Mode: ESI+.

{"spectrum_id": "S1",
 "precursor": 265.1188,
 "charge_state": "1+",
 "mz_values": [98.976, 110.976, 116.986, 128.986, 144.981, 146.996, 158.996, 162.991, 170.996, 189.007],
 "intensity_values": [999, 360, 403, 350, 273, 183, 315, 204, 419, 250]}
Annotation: Reads as calcium adduct ion (CaC7H21N4O4+). (p = 0.87). Elutes at 26 s.

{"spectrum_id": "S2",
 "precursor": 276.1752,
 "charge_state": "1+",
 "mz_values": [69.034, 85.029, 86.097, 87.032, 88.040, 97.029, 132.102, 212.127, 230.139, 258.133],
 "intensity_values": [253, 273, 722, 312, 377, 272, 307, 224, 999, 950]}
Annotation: Reads as inorganic or metal-containing ion. This scan alone may not settle the call. (p = 0.78). Elutes at 26 s.

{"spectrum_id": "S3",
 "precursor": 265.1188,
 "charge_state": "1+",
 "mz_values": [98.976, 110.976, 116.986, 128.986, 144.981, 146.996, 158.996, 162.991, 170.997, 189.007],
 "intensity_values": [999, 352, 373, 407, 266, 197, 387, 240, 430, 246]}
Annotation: Reads as calcium adduct ion (CaC7H21N4O4+). (p = 0.87). Elutes at 27 s.

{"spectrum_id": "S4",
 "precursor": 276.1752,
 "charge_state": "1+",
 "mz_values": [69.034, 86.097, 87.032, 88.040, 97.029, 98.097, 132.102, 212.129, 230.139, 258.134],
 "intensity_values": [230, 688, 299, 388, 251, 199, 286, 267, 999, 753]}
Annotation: Reads as inorganic or metal-containing ion. This scan alone may not settle the call. (p = 0.78). Elutes at 27 s.

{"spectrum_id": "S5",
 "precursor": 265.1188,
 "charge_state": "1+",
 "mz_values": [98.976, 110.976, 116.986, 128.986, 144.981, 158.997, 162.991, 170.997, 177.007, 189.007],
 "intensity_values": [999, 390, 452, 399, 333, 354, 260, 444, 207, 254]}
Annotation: Reads as calcium adduct ion (CaC7H21N4O4+). (p = 0.87). Elutes at 27 s.

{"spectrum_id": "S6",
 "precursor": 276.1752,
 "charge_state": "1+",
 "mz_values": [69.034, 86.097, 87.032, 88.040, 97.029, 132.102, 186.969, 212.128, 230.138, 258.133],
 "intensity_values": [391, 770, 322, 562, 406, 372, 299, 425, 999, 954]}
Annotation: Reads as inorganic or metal-containing ion. This scan alone may not settle the call. (p = 0.78). Elutes at 27 s.

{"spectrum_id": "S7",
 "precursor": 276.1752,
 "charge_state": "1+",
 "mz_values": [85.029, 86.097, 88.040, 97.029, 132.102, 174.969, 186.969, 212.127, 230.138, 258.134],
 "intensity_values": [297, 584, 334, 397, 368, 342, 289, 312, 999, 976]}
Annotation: Reads as inorganic or metal-containing ion. This scan alone may not settle the call. (p = 0.78). Elutes at 28 s.

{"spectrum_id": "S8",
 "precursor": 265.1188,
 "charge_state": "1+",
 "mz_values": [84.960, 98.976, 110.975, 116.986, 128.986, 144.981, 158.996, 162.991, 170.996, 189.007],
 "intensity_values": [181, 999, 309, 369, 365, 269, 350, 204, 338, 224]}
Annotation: Reads as calcium adduct ion (CaC7H21N4O4+). (p = 0.87). Elutes at 28 s.

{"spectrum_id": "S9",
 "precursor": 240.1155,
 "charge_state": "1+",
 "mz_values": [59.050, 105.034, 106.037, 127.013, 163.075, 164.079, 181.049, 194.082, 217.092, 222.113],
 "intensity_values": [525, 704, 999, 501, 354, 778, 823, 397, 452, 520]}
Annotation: Reads as metal adduct ion. This scan alone may not settle the call. (p = 0.69). Elutes at 29 s.

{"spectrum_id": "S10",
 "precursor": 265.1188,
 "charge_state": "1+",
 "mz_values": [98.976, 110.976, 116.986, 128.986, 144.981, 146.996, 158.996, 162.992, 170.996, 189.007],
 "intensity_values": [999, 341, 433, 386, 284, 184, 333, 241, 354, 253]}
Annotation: Ion formula C13H17N2O4+; adduct and structure open. This scan alone may not settle the call. Much of the strong signal is not assigned to this ion. Elutes at 29 s.

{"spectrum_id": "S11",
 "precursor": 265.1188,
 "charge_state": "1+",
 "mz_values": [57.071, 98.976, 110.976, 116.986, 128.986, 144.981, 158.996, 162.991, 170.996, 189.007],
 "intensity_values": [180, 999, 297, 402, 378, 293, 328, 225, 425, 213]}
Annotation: Ion formula C13H17N2O4+; adduct and structure open. This scan alone may not settle the call. Much of the strong signal is not assigned to this ion. Elutes at 30 s.

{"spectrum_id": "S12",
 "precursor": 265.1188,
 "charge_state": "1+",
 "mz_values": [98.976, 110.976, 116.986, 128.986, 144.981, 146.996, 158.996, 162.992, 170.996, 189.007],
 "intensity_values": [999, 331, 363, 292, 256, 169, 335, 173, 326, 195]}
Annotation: Ion formula C13H17N2O4+; adduct and structure open. This scan alone may not settle the call. Much of the strong signal is not assigned to this ion. Elutes at 30 s.

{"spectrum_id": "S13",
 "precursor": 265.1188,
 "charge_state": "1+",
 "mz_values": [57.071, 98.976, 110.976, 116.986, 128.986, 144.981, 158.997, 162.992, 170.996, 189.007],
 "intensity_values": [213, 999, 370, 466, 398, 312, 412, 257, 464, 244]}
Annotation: Ion formula C13H17N2O4+; adduct and structure open. This scan alone may not settle the call. Much of the strong signal is not assigned to this ion. Elutes at 31 s.

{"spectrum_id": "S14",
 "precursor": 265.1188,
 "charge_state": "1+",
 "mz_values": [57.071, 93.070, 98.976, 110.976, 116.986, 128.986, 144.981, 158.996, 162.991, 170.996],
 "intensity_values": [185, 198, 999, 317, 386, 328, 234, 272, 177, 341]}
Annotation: Ion formula C13H17N2O4+; adduct and structure open. This scan alone may not settle the call. Much of the strong signal is not assigned to this ion. Elutes at 32 s.

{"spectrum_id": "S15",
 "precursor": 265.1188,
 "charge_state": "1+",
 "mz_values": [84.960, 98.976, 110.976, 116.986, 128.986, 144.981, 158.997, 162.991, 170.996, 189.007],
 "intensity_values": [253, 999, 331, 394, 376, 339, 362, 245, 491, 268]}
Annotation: Ion formula C13H17N2O4+; adduct and structure open. This scan alone may not settle the call. Elutes at 32 s.

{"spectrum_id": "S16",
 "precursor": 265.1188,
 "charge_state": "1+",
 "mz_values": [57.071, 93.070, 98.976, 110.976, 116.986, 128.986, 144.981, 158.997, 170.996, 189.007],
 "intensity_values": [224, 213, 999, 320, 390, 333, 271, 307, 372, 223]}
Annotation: Ion formula C13H17N2O4+; adduct and structure open. This scan alone may not settle the call. Elutes at 33 s.

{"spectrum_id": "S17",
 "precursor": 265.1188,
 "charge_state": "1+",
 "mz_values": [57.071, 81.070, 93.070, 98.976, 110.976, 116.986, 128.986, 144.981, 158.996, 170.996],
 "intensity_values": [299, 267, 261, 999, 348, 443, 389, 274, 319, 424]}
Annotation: Ion formula C13H17N2O4+; adduct and structure open. This scan alone may not settle the call. Elutes at 33 s.

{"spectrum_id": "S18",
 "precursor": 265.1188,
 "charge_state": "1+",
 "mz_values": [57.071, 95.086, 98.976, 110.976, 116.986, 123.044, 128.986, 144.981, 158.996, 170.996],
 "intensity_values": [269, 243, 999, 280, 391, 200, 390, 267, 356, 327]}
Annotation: Ion formula C13H17N2O4+; adduct and structure open. This scan alone may not settle the call. Elutes at 34 s.

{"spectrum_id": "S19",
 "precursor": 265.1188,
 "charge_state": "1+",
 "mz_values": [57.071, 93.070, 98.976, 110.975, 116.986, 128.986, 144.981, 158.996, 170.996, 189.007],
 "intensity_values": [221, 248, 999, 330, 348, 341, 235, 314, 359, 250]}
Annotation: Ion formula C13H17N2O4+; adduct and structure open. This scan alone may not settle the call. Elutes at 35 s.

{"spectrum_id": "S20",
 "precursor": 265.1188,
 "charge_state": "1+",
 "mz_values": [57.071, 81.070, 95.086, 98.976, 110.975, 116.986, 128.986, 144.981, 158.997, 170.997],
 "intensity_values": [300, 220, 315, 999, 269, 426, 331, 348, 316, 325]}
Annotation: Ion formula C13H17N2O4+; adduct and structure open. This scan alone may not settle the call. Elutes at 35 s.

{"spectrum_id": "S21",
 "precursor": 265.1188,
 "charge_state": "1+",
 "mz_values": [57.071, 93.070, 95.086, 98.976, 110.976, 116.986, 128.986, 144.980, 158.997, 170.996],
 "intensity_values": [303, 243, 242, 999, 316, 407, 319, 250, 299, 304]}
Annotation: Ion formula C13H17N2O4+; adduct and structure open. This scan alone may not settle the call. Elutes at 36 s.

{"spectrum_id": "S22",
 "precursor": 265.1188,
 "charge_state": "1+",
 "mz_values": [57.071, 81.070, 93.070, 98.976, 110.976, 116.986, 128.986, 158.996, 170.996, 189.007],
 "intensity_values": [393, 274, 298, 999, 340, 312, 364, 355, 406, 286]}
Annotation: Ion formula C13H17N2O4+; adduct and structure open. This scan alone may not settle the call. (p = 0.91). Elutes at 37 s.
Peak formulas, by exact mass: 93.070 = C7H9+; 81.070 = C6H9+; 57.071 = C4H9+

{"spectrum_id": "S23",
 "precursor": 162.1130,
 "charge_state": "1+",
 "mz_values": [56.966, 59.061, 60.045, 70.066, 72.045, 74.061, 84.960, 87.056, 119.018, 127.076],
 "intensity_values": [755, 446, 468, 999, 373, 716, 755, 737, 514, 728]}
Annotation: Ion formula probably C7H16NO3+. (p = 0.85). Elutes at 37 s.
Peak formulas, by exact mass: 127.076 = C7H11O2+ (loss of H2O + NH3); 74.061 = C3H8NO+ (loss of C4H8O2); 72.045 = C3H6NO+ (loss of C4H10O2); 70.066 = C4H8N+ (loss of C3H8O3); 60.045 = C2H6NO+

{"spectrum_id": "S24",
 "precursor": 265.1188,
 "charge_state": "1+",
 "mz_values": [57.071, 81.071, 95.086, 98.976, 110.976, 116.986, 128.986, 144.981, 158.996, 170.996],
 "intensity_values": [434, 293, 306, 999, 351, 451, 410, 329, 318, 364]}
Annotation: Ion formula C13H17N2O4+; adduct and structure open. This scan alone may not settle the call. (p = 0.91). Elutes at 37 s.
Peak formulas, by exact mass: 95.086 = C7H11+; 81.071 = C6H9+; 57.071 = C4H9+

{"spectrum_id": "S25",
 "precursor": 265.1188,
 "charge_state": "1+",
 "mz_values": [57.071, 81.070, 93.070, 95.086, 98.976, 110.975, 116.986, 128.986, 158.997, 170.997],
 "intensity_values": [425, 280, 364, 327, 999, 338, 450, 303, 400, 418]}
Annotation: Ion formula C13H17N2O4+; adduct and structure open. This scan alone may not settle the call. (p = 0.91). Elutes at 38 s.
Peak formulas, by exact mass: 95.086 = C7H11+; 93.070 = C7H9+; 81.070 = C6H9+; 57.071 = C4H9+

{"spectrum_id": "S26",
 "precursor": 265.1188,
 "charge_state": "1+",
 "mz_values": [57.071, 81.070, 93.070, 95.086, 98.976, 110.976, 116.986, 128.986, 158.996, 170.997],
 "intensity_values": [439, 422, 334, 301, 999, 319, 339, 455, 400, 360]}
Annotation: Ion formula C13H17N2O4+; adduct and structure open. This scan alone may not settle the call. (p = 0.91). Elutes at 38 s.
Peak formulas, by exact mass: 95.086 = C7H11+; 93.070 = C7H9+; 81.070 = C6H9+; 57.071 = C4H9+

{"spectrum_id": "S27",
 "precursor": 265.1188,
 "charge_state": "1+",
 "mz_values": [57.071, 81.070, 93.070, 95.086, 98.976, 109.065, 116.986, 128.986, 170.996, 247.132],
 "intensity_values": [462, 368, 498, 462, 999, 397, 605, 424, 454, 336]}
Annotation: Ion formula C13H17N2O4+; adduct and structure open. This scan alone may not settle the call. (p = 0.91). Elutes at 39 s.
Peak formulas, by exact mass: 109.065 = C7H9O+; 95.086 = C7H11+; 93.070 = C7H9+; 81.070 = C6H9+; 57.071 = C4H9+

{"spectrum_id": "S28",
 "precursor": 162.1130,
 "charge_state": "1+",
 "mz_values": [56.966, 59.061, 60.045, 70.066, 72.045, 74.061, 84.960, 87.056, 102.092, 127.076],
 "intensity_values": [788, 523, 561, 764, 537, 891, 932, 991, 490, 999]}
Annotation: Ion formula probably C7H16NO3+. (p = 0.85). Elutes at 40 s.
Peak formulas, by exact mass: 127.076 = C7H11O2+ (loss of H2O + NH3); 102.092 = C5H12NO+ (loss of C2H4O2); 74.061 = C3H8NO+ (loss of C4H8O2); 72.045 = C3H6NO+ (loss of C4H10O2); 70.066 = C4H8N+ (loss of C3H8O3); 60.045 = C2H6NO+

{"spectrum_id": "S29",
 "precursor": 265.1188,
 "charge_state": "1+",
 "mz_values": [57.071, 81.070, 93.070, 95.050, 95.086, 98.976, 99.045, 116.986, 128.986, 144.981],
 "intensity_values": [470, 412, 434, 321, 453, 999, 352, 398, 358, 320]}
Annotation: Ion formula C13H17N2O4+; adduct and structure open. This scan alone may not settle the call. (p = 0.91). Elutes at 40 s.
Peak formulas, by exact mass: 99.045 = C5H7O2+; 95.086 = C7H11+; 95.050 = C6H7O+; 93.070 = C7H9+; 81.070 = C6H9+; 57.071 = C4H9+

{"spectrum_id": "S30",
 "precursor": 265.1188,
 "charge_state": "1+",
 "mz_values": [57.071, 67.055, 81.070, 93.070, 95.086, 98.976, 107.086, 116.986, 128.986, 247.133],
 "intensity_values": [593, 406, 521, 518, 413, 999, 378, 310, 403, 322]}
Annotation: Ion formula C13H17N2O4+; adduct and structure open. This scan alone may not settle the call. (p = 0.91). Elutes at 40 s.
Peak formulas, by exact mass: 107.086 = C8H11+; 95.086 = C7H11+; 93.070 = C7H9+; 81.070 = C6H9+; 67.055 = C5H7+; 57.071 = C4H9+

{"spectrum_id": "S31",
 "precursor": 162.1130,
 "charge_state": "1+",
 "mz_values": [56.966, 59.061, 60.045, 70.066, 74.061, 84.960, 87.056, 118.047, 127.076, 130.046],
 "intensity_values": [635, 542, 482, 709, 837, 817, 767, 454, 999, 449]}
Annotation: Ion formula probably C7H16NO3+. Elutes at 41 s.

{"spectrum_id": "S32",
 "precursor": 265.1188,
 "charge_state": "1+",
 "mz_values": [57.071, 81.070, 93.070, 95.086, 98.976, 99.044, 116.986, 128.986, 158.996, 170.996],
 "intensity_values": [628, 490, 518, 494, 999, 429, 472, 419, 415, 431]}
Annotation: Ion formula C13H17N2O4+; adduct and structure open. This scan alone may not settle the call. (p = 0.91). Elutes at 41 s.
Peak formulas, by exact mass: 99.044 = C5H7O2+; 95.086 = C7H11+; 93.070 = C7H9+; 81.070 = C6H9+; 57.071 = C4H9+

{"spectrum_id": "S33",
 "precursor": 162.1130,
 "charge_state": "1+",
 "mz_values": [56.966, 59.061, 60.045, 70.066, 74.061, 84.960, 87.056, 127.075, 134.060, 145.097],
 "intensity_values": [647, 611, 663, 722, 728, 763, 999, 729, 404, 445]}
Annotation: Ion formula probably C7H16NO3+. Elutes at 41 s.

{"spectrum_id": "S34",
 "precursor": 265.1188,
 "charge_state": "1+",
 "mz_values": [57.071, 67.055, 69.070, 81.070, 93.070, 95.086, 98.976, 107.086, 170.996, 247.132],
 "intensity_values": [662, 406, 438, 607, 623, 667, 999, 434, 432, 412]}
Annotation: Ion formula C13H17N2O4+; adduct and structure open. This scan alone may not settle the call. (p = 0.93). Elutes at 42 s.
Peak formulas, by exact mass: 107.086 = C8H11+; 95.086 = C7H11+; 93.070 = C7H9+; 81.070 = C6H9+; 69.070 = C5H9+; 67.055 = C5H7+; 57.071 = C4H9+

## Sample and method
Source given for the study: chemicals
Instrument: Q Exactive Plus
Sample metadata: material: phenylacetyl L-glutamine; dose: 10 uM; time: 10080 min; setting: Glass surface
Project: Swabbing Project Massive Documents data
Keywords: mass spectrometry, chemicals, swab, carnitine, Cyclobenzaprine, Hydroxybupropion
